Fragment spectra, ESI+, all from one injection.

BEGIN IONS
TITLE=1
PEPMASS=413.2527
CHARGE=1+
55.0547 241 C4H7+
81.0700 597 C6H9+
83.0856 424 C6H11+
97.1011 770 C7H13+
123.1167 999 C9H15+
125.0959 813 C8H13O+
133.1010 405 C10H13+
187.1326 292 C10H19O3+
189.1119 440 C9H17O4+
413.2533 569 C22H37O7+ (precursor)
END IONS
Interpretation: Best ion formula, uncertain: C22H37O7+. Confidence 0.56. Retention 5.0 min.

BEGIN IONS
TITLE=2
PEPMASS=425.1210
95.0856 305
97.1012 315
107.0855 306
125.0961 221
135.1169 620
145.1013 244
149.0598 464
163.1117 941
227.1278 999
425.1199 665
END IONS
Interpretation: Fragments with one fitting formula: 163.1117 C11H15O+, 145.1013 C11H13+, 135.1169 C10H15+, 125.0961 C8H13O+, 107.0855 C8H11+, 97.1012 C7H13+, 95.0856 C7H11+. Tentative formulas, best first: C16H26O11P+ (score 0.49, explains 100%); C21H22NaO8+ (score 0.17, explains 100%). Retention 4.9 min.

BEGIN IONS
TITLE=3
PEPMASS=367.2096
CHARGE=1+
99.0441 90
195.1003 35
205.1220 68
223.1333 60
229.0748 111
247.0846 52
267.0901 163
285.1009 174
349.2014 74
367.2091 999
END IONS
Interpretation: Best ion formula, uncertain: C18H32NaO6+. Another ion of the same compound would help confirm this. Retention 4.7 min.

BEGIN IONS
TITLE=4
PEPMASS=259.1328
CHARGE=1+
81.0700 418 C6H9+
95.0854 260 C7H11+
105.0697 274 C8H9+
145.1011 248 C11H13+
159.1167 327 C12H15+
185.1324 299 C14H17+ (C2H2O3 lost)
195.1168 603 C15H15+ (CH2O2 + H2O lost)
201.1635 999
213.1271 318 C15H17O+ (CH2O2 lost)
241.1947 462
END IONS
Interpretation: Ion formula C16H19O3+; adduct and structure open. A better scan would help confirm this. Confidence 0.97. Retention 5.0 min.
Structure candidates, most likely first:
  COC(=O)C=C(C)C#CC1(O)C(C)=CC(=O)CC1(C)C as [M+H-H2O]+: 0.06
  COC(=O)C(C)C1=CC2=C(C)C(=O)C=CC2(C)CC1O as [M+H-H2O]+: 0.04
  C=C1C2=CC(=C(C)C(=O)OC)C(=O)CC2(C)C2CC12 as [M+H]+: 0.04
  something else: 0.86

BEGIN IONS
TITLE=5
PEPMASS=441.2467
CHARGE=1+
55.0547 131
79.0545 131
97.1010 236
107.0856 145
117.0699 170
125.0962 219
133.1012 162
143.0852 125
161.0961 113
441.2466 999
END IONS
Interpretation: Fragments with one fitting formula: 143.0852 C11H11+, 133.1012 C10H13+, 125.0962 C8H13O+, 117.0699 C9H9+, 107.0856 C8H11+, 97.1010 C7H13+, 79.0545 C6H7+, 55.0547 C4H7+. Tentative formulas, best first: C23H37O8+ (score 0.16, explains 95%). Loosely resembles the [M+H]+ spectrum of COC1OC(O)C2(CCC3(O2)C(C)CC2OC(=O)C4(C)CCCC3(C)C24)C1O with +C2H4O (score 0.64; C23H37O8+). Retention 4.7 min.

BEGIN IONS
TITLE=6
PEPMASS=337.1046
81.0701 32 C6H9+
93.0697 24 C7H9+
95.0853 23 C7H11+
107.0854 46 C8H11+
125.0966 25 C8H13O+
149.0598 24 C9H9O2+
167.1062 29 C10H15O2+
193.0836 41
319.2251 25
337.1045 999 C18H18NaO5+ (precursor)
END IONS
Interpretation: Best ion formula, uncertain: C18H18NaO5+. Confidence 0.81. Retention 5.0 min.

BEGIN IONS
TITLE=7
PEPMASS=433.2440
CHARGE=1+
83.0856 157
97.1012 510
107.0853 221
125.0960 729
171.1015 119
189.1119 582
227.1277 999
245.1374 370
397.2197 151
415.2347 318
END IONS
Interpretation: Reads as magnesium adduct ion (MgC18H39N3O5S+). Confidence 0.54. Retention 4.7 min.

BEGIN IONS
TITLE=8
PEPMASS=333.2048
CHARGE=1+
81.0700 46 C6H9+
95.0856 49 C7H11+
107.0853 39 C8H11+
121.1012 43 C9H13+
123.0804 49 C8H11O+
140.0141 67
177.0287 50
178.0328 41
315.1930 61
333.2041 999 C20H29O4+ (precursor)
END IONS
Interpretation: Ion formula C20H29O4+; adduct and structure open. A better scan would help confirm this. Confidence 0.93. Retention 4.7 min.

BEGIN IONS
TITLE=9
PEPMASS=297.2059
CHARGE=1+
67.0545 45 C5H7+
71.0858 74 C5H11+
81.0700 87 C6H9+
95.0854 66 C7H11+
99.0803 63 C6H11O+
105.0335 154 C7H5O+
107.0854 48 C8H11+
109.1012 53 C8H13+
131.0491 999 C9H7O+
279.1953 265 C17H27O3+ (H2O lost)
END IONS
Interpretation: Best ion formula, uncertain: C17H29O4+. Confidence 0.81. Retention 5.1 min.

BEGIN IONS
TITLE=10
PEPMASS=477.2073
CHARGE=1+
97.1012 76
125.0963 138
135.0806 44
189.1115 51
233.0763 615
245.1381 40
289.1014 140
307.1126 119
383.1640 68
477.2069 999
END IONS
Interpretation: Fragments with one fitting formula: 135.0806 C9H11O+, 125.0963 C8H13O+, 97.1012 C7H13+. Retention 4.7 min.

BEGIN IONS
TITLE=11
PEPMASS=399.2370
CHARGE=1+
55.0547 194 C4H7+
67.0545 700 C5H7+
83.0856 229 C6H11+
97.1012 619 C7H13+
109.1011 999 C8H13+
125.0960 783 C8H13O+
173.1174 220 C9H17O3+
189.1119 571 C9H17O4+
227.1278 264 C12H19O4+
399.2373 659 C21H35O7+ (precursor)
END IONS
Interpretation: Ion C21H35O7+, likely [M+H]+ of C21H34O7; structure open. Confidence 0.72. Retention 5.0 min.

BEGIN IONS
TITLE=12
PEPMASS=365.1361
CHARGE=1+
81.0700 45 C6H9+
95.0855 48 C7H11+
105.0334 48 C7H5O+
123.0414 86 C5H8NaO2+
127.0751 45 C7H11O2+
127.1116 51 C8H15O+
133.1007 46 C10H13+
149.0597 121 C9H9O2+
249.0513 45 C14H10NaO3+
365.1359 999 C20H22NaO5+ (precursor)
END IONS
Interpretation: Best ion formula, uncertain: C20H22NaO5+. Confidence 0.69. Retention 5.0 min.

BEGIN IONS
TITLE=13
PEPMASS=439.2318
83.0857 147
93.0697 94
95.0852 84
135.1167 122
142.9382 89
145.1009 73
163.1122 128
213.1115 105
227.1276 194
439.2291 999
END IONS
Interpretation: Tentative formulas, best first: C23H35O8+ (score 0.74, explains 95%). Under C23H35O8+: main product ions: 227.1276 C12H19O4+, 213.1115 C11H17O4+, 163.1122 C11H15O+, 145.1009 C11H13+, 135.1167 C10H15+, 95.0852 C7H11+, 93.0697 C7H9+, 83.0857 C6H11+. Retention 4.8 min.

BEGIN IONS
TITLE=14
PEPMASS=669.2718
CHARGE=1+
95.0490 410 C6H7O+
141.0698 455 C11H9+
143.0855 359 C11H11+
169.1010 999 C13H13+
227.1431 603 C16H19O+
429.1889 220 C22H30NaO7+
489.2087 202 C24H34NaO9+
549.2285 219
609.2509 291 C28H42NaO13+ (C2H4O2 lost)
669.2734 257 C30H46NaO15+ (precursor)
END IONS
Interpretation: Ion C30H46NaO15+, likely [M+Na]+ of C30H46O15; structure open. Another ion of the same compound would help confirm this. Confidence 0.86. Retention 5.0 min.

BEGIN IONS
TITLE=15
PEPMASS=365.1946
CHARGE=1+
105.0335 187 C7H5O+
105.0698 108 C8H9+
107.0855 140 C8H11+
111.0806 111 C7H11O+
123.0417 305 C5H8NaO2+
127.0754 128 C7H11O2+
127.1117 137 C8H15O+
149.0598 283 C9H9O2+
347.2215 113
365.1921 999 C18H30NaO6+ (precursor)
END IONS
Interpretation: Best ion formula, uncertain: C18H30NaO6+. Confidence 0.66. Retention 5.0 min.

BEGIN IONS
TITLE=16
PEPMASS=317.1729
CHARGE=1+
81.0699 49 C6H9+
93.0701 54 C7H9+
95.0856 58 C7H11+
109.0647 63 C7H9O+
119.0858 51 C9H11+
135.0805 54 C9H11O+
145.1012 59 C11H13+
147.0801 47 C10H11O+
163.0752 51 C10H11O2+
317.1723 999 C17H26NaO4+ (precursor)
END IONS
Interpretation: Best ion formula, uncertain: C17H26NaO4+. Another ion of the same compound would help confirm this. Confidence 0.56. Retention 4.7 min.

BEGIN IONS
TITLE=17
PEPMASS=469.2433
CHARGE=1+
83.0856 148 C6H11+
97.1012 428 C7H13+
107.0856 200 C8H11+
125.0960 394 C8H13O+
133.1009 212 C10H13+
161.0959 140 C11H13O+
189.1121 230 C9H17O4+
225.1101 173
227.1275 128 C12H19O4+
469.2416 999 C24H37O9+ (precursor)
END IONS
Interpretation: Best ion formula, uncertain: C24H37O9+. Confidence 0.57. Retention 4.8 min.

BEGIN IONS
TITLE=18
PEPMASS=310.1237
71.0131 167
82.9894 37
100.0216 494 C4H6NS+
116.0165 363 C4H6NOS+
118.0321 435 C4H8NOS+
166.9562 999 C3H4O4PS+
184.9668 59
223.0190 30
254.0615 29
292.1980 44
END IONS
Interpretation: Best ion formula, uncertain: C12H25NO4PS+. Confidence 0.67. Retention 4.8 min.
Structure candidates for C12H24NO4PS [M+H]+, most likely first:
  CCCCOP(=O)(OCCCC)SC=CC(=O)NC (in silico): 0.13
  something else: 0.87

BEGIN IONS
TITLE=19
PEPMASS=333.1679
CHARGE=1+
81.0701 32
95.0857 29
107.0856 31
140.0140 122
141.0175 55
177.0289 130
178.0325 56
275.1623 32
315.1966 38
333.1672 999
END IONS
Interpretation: Fragments with one fitting formula: 107.0856 C8H11+, 95.0857 C7H11+, 81.0701 C6H9+. Retention 4.8 min.

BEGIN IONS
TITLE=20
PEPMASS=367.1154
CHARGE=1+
81.0701 18 C6H9+
93.0698 20 C7H9+
99.0440 23 C5H7O2+
142.0473 49
162.9790 17
180.9901 52
226.2164 20
309.2513 26
349.1986 20
367.1151 999 C19H20NaO6+ (precursor)
END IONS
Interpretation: Best ion formula, uncertain: C19H20NaO6+. Another ion of the same compound would help confirm this. Confidence 0.86. Retention 4.8 min.

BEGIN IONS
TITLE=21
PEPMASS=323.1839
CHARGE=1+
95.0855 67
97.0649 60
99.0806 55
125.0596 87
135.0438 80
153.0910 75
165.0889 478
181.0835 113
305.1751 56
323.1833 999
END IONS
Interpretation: Ion formula C18H27O5+; adduct and structure open. Another ion of the same compound would help confirm this. Retention 5.1 min.

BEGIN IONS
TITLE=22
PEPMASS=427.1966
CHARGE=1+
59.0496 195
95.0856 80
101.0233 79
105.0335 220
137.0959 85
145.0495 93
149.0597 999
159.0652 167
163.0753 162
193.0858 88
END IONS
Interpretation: Tentative formulas, best first: C21H31O9+ (score 0.85, explains 97%); C22H35O4S2+ (score 0.10, explains 97%). If right, neutral C21H30O9, [M+H]+. Under C21H31O9+: peaks explained: 193.0858 C11H13O3+, 163.0753 C10H11O2+, 159.0652 C7H11O4+, 149.0597 C9H9O2+, 145.0495 C6H9O4+, 137.0959 C9H13O+, 105.0335 C7H5O+, 101.0233 C4H5O3+, 95.0856 C7H11+, 59.0496 C3H7O+. Retention 4.8 min.

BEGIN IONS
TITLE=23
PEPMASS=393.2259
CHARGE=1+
71.0494 136 C4H7O+
99.0440 159 C5H7O2+
123.0804 122 C8H11O+
125.0961 156 C8H13O+
127.1116 161 C8H15O+
205.1220 119 C13H17O2+
233.1147 770 C12H18NaO3+
259.1319 161
307.0868 374
393.2239 999 C20H34NaO6+ (precursor)
END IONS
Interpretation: Ion C20H34NaO6+, likely [M+Na]+ of C20H34O6; structure open. Confidence 0.84. Retention 4.7 min.

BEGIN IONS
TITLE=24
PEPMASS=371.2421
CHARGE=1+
55.0548 289 C4H7+
67.0546 781 C5H7+
81.0700 314 C6H9+
97.1012 597 C7H13+
107.0855 367 C8H11+
109.1013 999 C8H13+
125.0960 568 C8H13O+
173.1174 288 C9H17O3+
279.1961 309 C17H27O3+ (C3H8O3 lost)
371.2420 486 C20H35O6+ (precursor)
END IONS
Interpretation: Ion C20H35O6+, likely [M+H]+ of C20H34O6; structure open. Confidence 0.78. Retention 4.7 min.

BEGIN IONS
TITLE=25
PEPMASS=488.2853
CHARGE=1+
97.1011 104 C7H13+
107.0855 92 C8H11+
125.0960 169 C8H13O+
135.1163 103 C10H15+
163.1116 239 C11H15O+
189.1120 173 C9H17O4+
227.1276 999 C12H19O4+
245.1381 302 C12H21O5+
283.1546 117 C15H23O5+
453.2472 274 C24H37O8+ (H2O + NH3 lost)
END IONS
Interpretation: Ion C24H42NO9+, likely [M+NH4]+ of C24H38O9; structure open. Another ion of the same compound would help confirm this. Confidence 0.72. Retention 5.1 min.

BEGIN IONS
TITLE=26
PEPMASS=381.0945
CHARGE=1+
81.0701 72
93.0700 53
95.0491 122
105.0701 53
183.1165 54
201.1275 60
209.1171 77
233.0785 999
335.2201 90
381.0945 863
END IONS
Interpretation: Tentative formulas, best first: C14H22O10P+ (score 0.57, explains 94%); C19H18NaO7+ (score 0.18, explains 94%). Under C14H22O10P+: assigned ions: 233.0785 C6H18O7P+, 209.1171 C12H17O3+, 201.1275 C14H17O+, 183.1165 C14H15+, 105.0701 C8H9+, 95.0491 C6H7O+, 93.0700 C7H9+, 81.0701 C6H9+. Retention 4.9 min.

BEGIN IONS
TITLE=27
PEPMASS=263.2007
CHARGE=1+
67.0545 207 C5H7+
79.0545 255 C6H7+
81.0701 283 C6H9+
93.0699 467 C7H9+
95.0855 290 C7H11+
105.0334 282 C7H5O+
107.0856 269 C8H11+
121.1011 745 C9H13+
135.1167 481 C10H15+
263.2006 999 C17H27O2+ (precursor)
END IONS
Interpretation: A weak lead: FA 17:3;O, C17H28O3, [M+H-H2O]+. Confidence 0.55. Retention 4.9 min.

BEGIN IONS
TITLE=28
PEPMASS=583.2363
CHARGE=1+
95.0492 350 C6H7O+
117.0699 313 C9H9+
131.0857 224 C10H11+
143.0855 999 C11H11+
159.1168 221 C12H15+
201.1272 561 C14H17O+
403.1723 278 C20H28NaO7+
463.1963 311 C24H31O9+
523.2153 460 C24H36NaO11+ (C2H4O2 lost)
583.2361 655 C26H40NaO13+ (precursor)
END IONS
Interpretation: Best ion formula, uncertain: C26H40NaO13+. Confidence 0.74. Retention 4.8 min.

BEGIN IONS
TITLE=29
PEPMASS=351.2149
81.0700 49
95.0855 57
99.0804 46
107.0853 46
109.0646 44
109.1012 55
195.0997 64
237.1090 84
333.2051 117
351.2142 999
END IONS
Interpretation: Neutral losses: H2O to 333.2051. Fragments with one fitting formula: 109.1012 C8H13+, 109.0646 C7H9O+, 107.0853 C8H11+, 99.0804 C6H11O+, 95.0855 C7H11+, 81.0700 C6H9+. Retention 5.1 min.

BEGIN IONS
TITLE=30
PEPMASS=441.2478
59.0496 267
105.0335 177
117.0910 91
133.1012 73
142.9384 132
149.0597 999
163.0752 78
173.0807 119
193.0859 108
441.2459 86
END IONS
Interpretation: Tentative formulas, best first: C23H37O8+ (score 0.80, explains 91%). Under C23H37O8+: assigned ions: 193.0859 C11H13O3+, 173.0807 C8H13O4+, 163.0752 C10H11O2+, 149.0597 C9H9O2+, 133.1012 C10H13+, 117.0910 C6H13O2+, 105.0335 C7H5O+, 59.0496 C3H7O+. Retention 5.1 min.

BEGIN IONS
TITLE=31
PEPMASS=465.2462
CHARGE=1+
55.0546 36 C4H7+
79.0547 34 C6H7+
97.1010 81 C7H13+
107.0855 40 C8H11+
125.0958 56 C8H13O+
149.0590 50 C9H9O2+
217.1427 77 C11H21O4+
249.1099 622 C12H18NaO4+
305.1362 110 C15H22NaO5+
465.2447 999 C23H38NaO8+ (precursor)
END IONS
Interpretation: Ion C23H38NaO8+, likely [M+Na]+ of C23H38O8; structure open. A better scan would help confirm this. Confidence 0.77. Retention 4.9 min.

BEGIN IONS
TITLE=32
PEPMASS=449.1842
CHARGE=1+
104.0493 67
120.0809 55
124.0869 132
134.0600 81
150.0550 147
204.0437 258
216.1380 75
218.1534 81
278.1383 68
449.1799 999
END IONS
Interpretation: Fragments with one fitting formula: 124.0869 C6H10N3+, 120.0809 C8H10N+, 104.0493 C7H6N+. Retention 4.7 min.

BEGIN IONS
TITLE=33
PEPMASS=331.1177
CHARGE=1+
81.0700 125 C6H9+
95.0491 112 C6H7O+
95.0855 124 C7H11+
113.0596 317 C6H9O2+
121.0284 299 C7H5O2+
149.0598 644 C9H9O2+
165.0548 999 C9H9O3+
271.0365 312
313.1795 107
331.1180 186 C18H19O6+ (precursor)
END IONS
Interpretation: Best ion formula, uncertain: C18H19O6+. Confidence 0.82. Retention 4.9 min.
Structure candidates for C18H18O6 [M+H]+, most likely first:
  O=C(OCCOCCOC(=O)c1ccc(O)cc1)c1ccccc1 (in silico): 0.09
  O=C(OCCOCCOC(=O)c1ccccc1O)c1ccccc1 (in silico): 0.08
  something else: 0.83

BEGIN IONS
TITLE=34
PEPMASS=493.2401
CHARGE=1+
97.1009 117 C7H13+
107.0852 113 C8H11+
109.0644 49 C7H9O+
125.0956 124 C8H13O+
163.1110 50 C11H15O+
227.1251 47 C10H20NaO4+
249.1096 963 C12H18NaO4+
267.1192 61 C12H20NaO5+
305.1359 276 C15H22NaO5+
493.2381 999 C24H38NaO9+ (precursor)
END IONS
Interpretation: Ion C24H38NaO9+, likely [M+Na]+ of C24H38O9; structure open. Confidence 0.83. Retention 5.0 min.

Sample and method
Acquired on: Q Exactive
Run type: blank
Method: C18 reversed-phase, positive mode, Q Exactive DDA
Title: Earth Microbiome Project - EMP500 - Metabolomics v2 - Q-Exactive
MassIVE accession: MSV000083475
